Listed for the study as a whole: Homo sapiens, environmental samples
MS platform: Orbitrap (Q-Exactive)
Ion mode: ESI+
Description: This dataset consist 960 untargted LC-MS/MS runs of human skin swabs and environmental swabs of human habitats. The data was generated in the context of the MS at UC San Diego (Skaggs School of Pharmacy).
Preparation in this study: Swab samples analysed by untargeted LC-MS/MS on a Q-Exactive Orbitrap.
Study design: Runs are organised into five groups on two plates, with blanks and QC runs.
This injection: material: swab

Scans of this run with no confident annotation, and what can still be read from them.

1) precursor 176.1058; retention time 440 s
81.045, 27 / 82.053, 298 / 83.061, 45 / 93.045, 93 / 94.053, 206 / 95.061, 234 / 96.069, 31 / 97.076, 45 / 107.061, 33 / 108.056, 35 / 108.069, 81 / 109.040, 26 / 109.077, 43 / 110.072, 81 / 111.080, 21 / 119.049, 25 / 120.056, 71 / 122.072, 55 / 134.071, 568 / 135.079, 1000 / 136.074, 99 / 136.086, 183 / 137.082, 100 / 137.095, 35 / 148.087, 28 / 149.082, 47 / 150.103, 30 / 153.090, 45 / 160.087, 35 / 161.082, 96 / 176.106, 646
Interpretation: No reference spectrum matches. No formula scored well. By mass alone: 137.082 C6H9N4+, 134.071 C7H8N3+, 122.072 C6H8N3+, 120.056 C6H6N3+, 110.072 C5H8N3+.

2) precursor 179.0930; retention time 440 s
81.045, 66 (C4H5N2+ (C4H6N2O lost)) / 83.061, 57 (C4H7N2+ (C4H4N2O lost)) / 95.061, 268 (C5H7N2+ (C3H4N2O lost)) / 96.056, 101 (C4H6N3+ (C4H5NO lost)) / 97.040, 38 / 97.076, 147 (C5H9N2+ (C3H2N2O lost)) / 98.072, 62 (C4H8N3+ (C4H3NO lost)) / 109.076, 71 (C6H9N2+ (C2H2N2O lost)) / 110.072, 212 (C5H8N3+ (C3H3NO lost)) / 111.081, 41 / 111.092, 118 (C6H11N2+ (C2N2O lost)) / 112.087, 176 (C5H10N3+ (C3HNO lost)) / 116.972, 133 / 119.049, 67 / 120.056, 70 (C6H6N3+ (C2H5NO lost)) / 121.076, 81 (C7H9N2+ (CH2N2O lost)) / 122.071, 114 (C6H8N3+ (C2H3NO lost)) / 123.092, 49 / 124.087, 55 (C6H10N3+ (C2HNO lost)) / 134.072, 46 (C7H8N3+ (CH3NO lost)) / 135.092, 36 / 136.087, 273 (C7H10N3+ (HNCO lost)) / 137.082, 1000 (C6H9N4+ (C2H2O lost)) / 137.106, 92 / 138.067, 62 (C6H8N3O+ (C2H3N lost)) / 138.086, 68 / 138.102, 257 / 139.061, 72 (C5H7N4O+ (C3H4 lost)) / 139.098, 131 / 139.988, 61 / 152.082, 36 / 161.082, 95 (C8H9N4+ (H2O lost)) / 162.103, 113 / 163.097, 65 / 164.118, 42 / 179.093, 199 (C8H11N4O+ precursor)
Interpretation: Likely formula C8H10N4O ([M+H]+, ion C8H11N4O+). Estimated probability 0.83.

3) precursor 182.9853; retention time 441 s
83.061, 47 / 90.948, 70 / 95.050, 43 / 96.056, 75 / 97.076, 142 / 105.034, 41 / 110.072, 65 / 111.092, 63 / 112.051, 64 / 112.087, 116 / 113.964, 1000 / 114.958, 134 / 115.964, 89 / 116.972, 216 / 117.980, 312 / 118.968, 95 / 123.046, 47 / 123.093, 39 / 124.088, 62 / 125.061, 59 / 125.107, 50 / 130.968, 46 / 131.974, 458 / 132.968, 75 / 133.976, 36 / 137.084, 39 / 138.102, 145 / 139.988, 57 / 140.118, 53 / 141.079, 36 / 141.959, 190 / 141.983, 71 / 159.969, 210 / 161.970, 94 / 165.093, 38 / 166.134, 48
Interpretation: Likely inorganic or metal-containing ion. Estimated probability 0.80.

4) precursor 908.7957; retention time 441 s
79.055, 200 (C6H7+) / 81.070, 896 (C6H9+) / 83.086, 434 (C6H11+) / 85.102, 207 (C6H13+) / 91.056, 111 / 93.070, 218 (C7H9+) / 95.086, 935 (C7H11+) / 97.102, 314 (C7H13+) / 99.082, 57 / 105.071, 104 / 107.087, 177 / 109.101, 604 (C8H13+) / 111.118, 75 (C8H15+) / 119.087, 131 / 121.101, 294 / 123.117, 224 (C9H15+) / 133.103, 112 / 135.117, 181 (C10H15+) / 137.134, 100 / 139.114, 110 / 239.241, 119 / 245.230, 106 / 263.241, 151 / 265.257, 112 / 313.279, 111 / 339.293, 59 / 575.503, 602 (C37H67O4+) / 576.507, 258 / 577.519, 1000 (C37H69O4+) / 578.523, 459 / 579.531, 90 / 591.501, 177 (C37H67O5+) / 592.513, 121 / 601.518, 702 / 602.522, 362 / 617.517, 194
Interpretation: Best ion formula, uncertain: C55H106NO8+.

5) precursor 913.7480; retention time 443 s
81.070, 142 (C6H9+) / 83.086, 94 (C6H11+) / 95.086, 133 (C7H11+) / 109.102, 103 (C8H13+) / 181.047, 201 (C7H10NaO4+) / 235.130, 244 (C12H20NaO3+) / 253.069, 153 (C10H14NaO6+) / 319.230, 118 / 337.240, 92 / 377.267, 118 (C21H38NaO4+) / 449.287, 159 (C24H42NaO6+) / 461.359, 249 (C27H50NaO4+) / 475.310, 87 / 487.376, 246 (C29H52NaO4+) / 505.348, 109 / 529.385, 106 / 555.400, 150 / 559.398, 94 (C32H56NaO6+) / 599.500, 181 (C37H68NaO4+) / 600.506, 114 / 657.516, 93 / 658.514, 214 (C39H71NaO6+•) / 659.518, 100 / 671.523, 149 (C40H72NaO6+) / 741.600, 311 (C45H82NaO6+) / 742.603, 211 / 759.609, 147 (C45H84NaO7+) / 760.627, 90 / 771.623, 93 / 783.616, 123 (C47H84NaO7+) / 811.641, 1000 (C49H88NaO7+) / 812.645, 616 / 813.656, 100 (C49H90NaO7+) / 895.730, 226 / 896.740, 207 / 913.745, 923 (C55H102NaO8+ precursor)
Interpretation: Best ion formula, uncertain: C55H102NaO8+.

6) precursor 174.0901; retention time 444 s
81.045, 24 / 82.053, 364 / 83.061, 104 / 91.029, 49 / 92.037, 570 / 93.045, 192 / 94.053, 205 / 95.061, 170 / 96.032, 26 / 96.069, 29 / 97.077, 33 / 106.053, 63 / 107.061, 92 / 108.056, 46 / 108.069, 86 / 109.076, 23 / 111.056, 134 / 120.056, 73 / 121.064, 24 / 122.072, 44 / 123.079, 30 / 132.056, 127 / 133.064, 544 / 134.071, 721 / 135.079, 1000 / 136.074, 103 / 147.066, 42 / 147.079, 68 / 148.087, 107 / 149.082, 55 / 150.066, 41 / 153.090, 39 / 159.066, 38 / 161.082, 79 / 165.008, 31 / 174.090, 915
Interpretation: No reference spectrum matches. No formula scored well. By mass alone: 134.071 C7H8N3+, 132.056 C7H6N3+, 120.056 C6H6N3+, 107.061 C6H7N2+.

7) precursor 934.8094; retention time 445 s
79.055, 194 (C6H7+) / 81.070, 716 (C6H9+) / 83.086, 393 (C6H11+) / 91.055, 110 (C7H7+) / 93.070, 274 (C7H9+) / 95.086, 771 (C7H11+) / 97.065, 97 (C6H9O+) / 97.102, 315 (C7H13+) / 105.071, 74 / 107.086, 195 (C8H11+) / 109.101, 496 (C8H13+) / 111.117, 120 (C8H15+) / 119.087, 85 / 121.101, 377 / 123.117, 182 (C9H15+) / 133.103, 63 / 135.117, 276 (C10H15+) / 137.098, 69 / 137.134, 60 / 139.112, 109 (C9H15O+) / 147.119, 70 / 149.132, 102 (C11H17+) / 163.150, 79 / 245.230, 68 / 247.245, 69 / 263.237, 131 (C18H31O+) / 265.252, 193 (C18H33O+) / 339.295, 145 / 447.353, 69 / 601.518, 1000 (C39H69O4+) / 602.522, 504 / 603.533, 626 / 604.536, 258 / 617.512, 292 / 618.518, 166 / 883.790, 57
Interpretation: Likely formula C57H104O8 ([M+NH4]+, ion C57H108NO8+). Estimated probability 0.79.

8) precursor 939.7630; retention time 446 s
81.070, 201 (C6H9+) / 83.086, 151 (C6H11+) / 87.045, 151 (C4H7O2+) / 95.086, 223 (C7H11+) / 97.065, 150 (C6H9O+) / 99.081, 149 (C6H11O+) / 109.102, 138 (C8H13+) / 115.076, 251 (C6H11O2+) / 117.091, 356 (C6H13O2+) / 175.133, 176 (C9H19O3+) / 181.047, 151 (C7H10NaO4+) / 235.130, 168 (C12H20NaO3+) / 319.224, 122 (C18H32NaO3+) / 337.234, 132 / 403.281, 156 (C23H40NaO4+) / 475.303, 275 (C26H44NaO6+) / 487.375, 645 (C29H52NaO4+) / 488.378, 224 / 531.367, 236 / 555.402, 167 (C33H56NaO5+) / 585.413, 149 (C34H58NaO6+) / 625.518, 244 / 639.495, 121 (C39H68NaO5+) / 684.529, 292 (C41H73NaO6+•) / 697.536, 191 (C42H74NaO6+) / 698.543, 125 / 767.617, 426 (C47H84NaO6+) / 768.620, 401 / 785.626, 376 (C47H86NaO7+) / 786.631, 219 / 797.630, 183 (C48H86NaO7+) / 837.657, 585 (C51H90NaO7+) / 838.660, 367 / 921.748, 342 / 922.753, 240 / 939.762, 1000 (C57H104NaO8+ precursor)
Interpretation: Likely formula C57H104O8 ([M+Na]+, ion C57H104NaO8+). A better scan would help confirm this. Estimated probability 0.75.

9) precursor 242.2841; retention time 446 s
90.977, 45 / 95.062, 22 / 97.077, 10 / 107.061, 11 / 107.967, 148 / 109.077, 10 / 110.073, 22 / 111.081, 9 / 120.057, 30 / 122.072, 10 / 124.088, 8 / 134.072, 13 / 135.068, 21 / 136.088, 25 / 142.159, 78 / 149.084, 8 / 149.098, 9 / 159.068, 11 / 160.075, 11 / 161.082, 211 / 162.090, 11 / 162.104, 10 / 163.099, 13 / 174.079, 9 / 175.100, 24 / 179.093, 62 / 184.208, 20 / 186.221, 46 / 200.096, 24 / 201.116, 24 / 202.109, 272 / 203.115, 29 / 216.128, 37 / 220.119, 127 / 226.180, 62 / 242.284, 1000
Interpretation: Best ion formula, uncertain: C16H36N+.

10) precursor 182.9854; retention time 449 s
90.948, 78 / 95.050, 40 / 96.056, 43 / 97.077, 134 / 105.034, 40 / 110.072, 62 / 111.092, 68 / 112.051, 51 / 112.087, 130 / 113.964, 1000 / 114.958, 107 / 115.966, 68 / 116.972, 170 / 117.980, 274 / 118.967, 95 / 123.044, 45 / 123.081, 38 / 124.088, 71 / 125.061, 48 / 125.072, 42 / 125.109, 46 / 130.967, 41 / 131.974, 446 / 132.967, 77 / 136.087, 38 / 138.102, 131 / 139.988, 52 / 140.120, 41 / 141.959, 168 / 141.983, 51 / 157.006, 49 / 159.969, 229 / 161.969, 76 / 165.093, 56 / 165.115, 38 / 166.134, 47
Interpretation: Likely inorganic or metal-containing ion. Estimated probability 0.80.

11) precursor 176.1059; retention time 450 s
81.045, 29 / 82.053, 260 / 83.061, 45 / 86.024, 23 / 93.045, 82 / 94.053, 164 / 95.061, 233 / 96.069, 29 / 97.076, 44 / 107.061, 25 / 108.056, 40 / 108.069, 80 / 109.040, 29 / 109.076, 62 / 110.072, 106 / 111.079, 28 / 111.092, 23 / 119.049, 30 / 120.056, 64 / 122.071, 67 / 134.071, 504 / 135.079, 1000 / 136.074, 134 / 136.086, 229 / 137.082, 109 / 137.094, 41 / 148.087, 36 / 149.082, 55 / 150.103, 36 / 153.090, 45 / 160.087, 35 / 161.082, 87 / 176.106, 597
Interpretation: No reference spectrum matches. No formula scored well. By mass alone: 149.082 C7H9N4+, 134.071 C7H8N3+, 122.071 C6H8N3+, 120.056 C6H6N3+, 110.072 C5H8N3+, 109.076 C6H9N2+.

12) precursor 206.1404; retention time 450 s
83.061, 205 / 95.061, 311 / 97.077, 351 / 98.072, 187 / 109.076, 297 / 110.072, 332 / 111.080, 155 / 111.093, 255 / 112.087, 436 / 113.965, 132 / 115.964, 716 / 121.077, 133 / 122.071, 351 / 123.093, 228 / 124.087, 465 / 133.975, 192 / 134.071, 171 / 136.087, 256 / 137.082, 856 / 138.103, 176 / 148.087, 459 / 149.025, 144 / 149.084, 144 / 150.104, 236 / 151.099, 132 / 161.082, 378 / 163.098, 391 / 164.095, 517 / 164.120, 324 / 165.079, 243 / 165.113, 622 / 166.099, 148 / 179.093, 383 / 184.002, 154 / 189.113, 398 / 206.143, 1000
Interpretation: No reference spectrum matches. No formula scored well. Losses from the precursor: NH3 to 189.113, C2H7N to 161.082. By mass alone: 148.087 C8H10N3+, 138.103 C7H12N3+, 137.082 C6H9N4+, 136.087 C7H10N3+, 134.071 C7H8N3+, 124.087 C6H10N3+, 122.071 C6H8N3+, 112.087 C5H10N3+, 109.076 C6H9N2+, 97.077 C5H9N2+, 95.061 C5H7N2+, 83.061 C4H7N2+.

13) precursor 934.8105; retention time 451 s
79.055, 240 (C6H7+) / 81.070, 931 (C6H9+) / 83.086, 469 (C6H11+) / 91.055, 93 / 93.070, 347 (C7H9+) / 95.086, 847 (C7H11+) / 97.066, 84 / 97.102, 357 (C7H13+) / 105.071, 75 / 107.086, 247 (C8H11+) / 109.101, 584 (C8H13+) / 111.082, 73 / 111.117, 157 (C8H15+) / 119.086, 112 (C9H11+) / 121.101, 460 / 123.117, 177 (C9H15+) / 133.103, 97 / 135.117, 317 (C10H15+) / 137.098, 70 / 137.134, 81 / 139.113, 103 / 147.119, 87 / 149.132, 147 (C11H17+) / 163.150, 94 / 247.245, 83 / 263.237, 178 (C18H31O+) / 265.253, 229 (C18H33O+) / 339.289, 193 (C21H39O3+) / 447.354, 104 / 601.519, 1000 (C39H69O4+) / 602.522, 487 / 603.534, 717 (C39H71O4+) / 604.537, 286 / 617.513, 299 (C39H69O5+) / 618.516, 154 / 883.790, 81
Interpretation: Likely formula C57H104O8 ([M+NH4]+, ion C57H108NO8+). Estimated probability 0.79.

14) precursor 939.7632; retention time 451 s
81.070, 193 (C6H9+) / 83.086, 156 (C6H11+) / 95.086, 178 (C7H11+) / 97.065, 138 (C6H9O+) / 99.081, 147 (C6H11O+) / 109.101, 132 (C8H13+) / 115.076, 227 (C6H11O2+) / 117.091, 340 (C6H13O2+) / 121.101, 114 / 175.133, 185 (C9H19O3+) / 181.047, 180 (C7H10NaO4+) / 235.130, 167 (C12H20NaO3+) / 253.069, 133 (C10H14NaO6+) / 319.224, 124 (C18H32NaO3+) / 337.234, 134 (C18H34NaO4+) / 403.281, 156 (C23H40NaO4+) / 475.303, 292 (C26H44NaO6+) / 487.375, 626 (C29H52NaO4+) / 488.378, 187 / 531.365, 203 (C30H52NaO6+) / 555.401, 197 (C33H56NaO5+) / 625.514, 208 / 639.492, 119 / 684.529, 275 (C41H73NaO6+•) / 685.537, 152 (C41H74NaO6+) / 697.539, 175 (C42H74NaO6+) / 767.614, 365 (C47H84NaO6+) / 768.619, 399 / 785.626, 367 (C47H86NaO7+) / 786.632, 205 (C47H87NaO7+•) / 797.626, 135 (C48H86NaO7+) / 837.659, 597 (C51H90NaO7+) / 838.661, 356 / 921.751, 261 (C57H102NaO7+ (H2O lost)) / 922.756, 234 / 939.761, 1000 (C57H104NaO8+ precursor)
Interpretation: Likely formula C57H104O8 ([M+Na]+, ion C57H104NaO8+). A better scan would help confirm this. Estimated probability 0.75.

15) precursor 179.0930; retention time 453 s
81.045, 71 (C4H5N2+ (C4H6N2O lost)) / 83.061, 62 (C4H7N2+ (C4H4N2O lost)) / 95.061, 250 (C5H7N2+ (C3H4N2O lost)) / 96.056, 88 (C4H6N3+ (C4H5NO lost)) / 96.081, 40 / 97.076, 193 (C5H9N2+ (C3H2N2O lost)) / 98.072, 61 (C4H8N3+ (C4H3NO lost)) / 109.076, 86 (C6H9N2+ (C2H2N2O lost)) / 110.072, 246 (C5H8N3+ (C3H3NO lost)) / 111.080, 46 / 111.092, 117 (C6H11N2+ (C2N2O lost)) / 112.087, 184 (C5H10N3+ (C3HNO lost)) / 116.972, 114 / 119.049, 45 / 120.056, 84 (C6H6N3+ (C2H5NO lost)) / 121.076, 86 (C7H9N2+ (CH2N2O lost)) / 122.072, 107 (C6H8N3+ (C2H3NO lost)) / 123.092, 59 / 124.087, 49 (C6H10N3+ (C2HNO lost)) / 134.071, 43 (C7H8N3+ (CH3NO lost)) / 136.087, 283 (C7H10N3+ (HNCO lost)) / 137.082, 1000 (C6H9N4+ (C2H2O lost)) / 137.106, 90 / 138.067, 59 (C6H8N3O+ (C2H3N lost)) / 138.086, 64 / 138.102, 283 / 139.061, 78 (C5H7N4O+ (C3H4 lost)) / 139.098, 144 / 139.110, 51 / 139.988, 49 / 152.082, 45 (C7H10N3O+ (HCN lost)) / 161.082, 84 (C8H9N4+ (H2O lost)) / 162.102, 132 / 163.097, 84 / 164.118, 49 / 179.093, 227 (C8H11N4O+ precursor)
Interpretation: Likely formula C8H10N4O ([M+H]+, ion C8H11N4O+). Estimated probability 0.83.

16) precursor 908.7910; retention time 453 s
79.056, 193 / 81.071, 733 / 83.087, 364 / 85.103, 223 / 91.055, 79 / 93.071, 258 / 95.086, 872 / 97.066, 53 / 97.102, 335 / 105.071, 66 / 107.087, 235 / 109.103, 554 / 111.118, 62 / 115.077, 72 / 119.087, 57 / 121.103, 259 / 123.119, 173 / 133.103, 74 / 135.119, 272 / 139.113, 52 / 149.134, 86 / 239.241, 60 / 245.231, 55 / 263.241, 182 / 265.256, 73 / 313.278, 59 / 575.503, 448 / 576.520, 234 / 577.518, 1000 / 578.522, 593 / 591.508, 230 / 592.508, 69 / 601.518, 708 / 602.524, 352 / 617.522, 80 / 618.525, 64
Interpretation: Best ion formula, uncertain: C55H106NO8+. Another ion of the same compound would help confirm this.
